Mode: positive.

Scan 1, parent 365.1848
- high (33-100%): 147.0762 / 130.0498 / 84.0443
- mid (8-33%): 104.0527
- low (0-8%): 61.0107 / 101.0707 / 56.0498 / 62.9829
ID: Fragments with one fitting formula: 147.0762 C5H11N2O3+, 130.0498 C5H8NO3+, 101.0707 C4H9N2O+, 84.0443 C4H6NO+, 56.0498 C3H6N+. Commonly read as 84.0443 (glutamate or glutamine fragment), though other structures fit. Tentative formulas, best first: C22H25N2O3+ (77% of fragment height); C14H29N4O5S+ (95% of fragment height). Observed at 171 s.

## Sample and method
Organism or sample type: Mus musculus
Acquired on: Q Exactive
This injection: genotype: Baat knockout; material: liver; extract: 70% methanol
Project: BAAT knockout mouse metabolome
Repository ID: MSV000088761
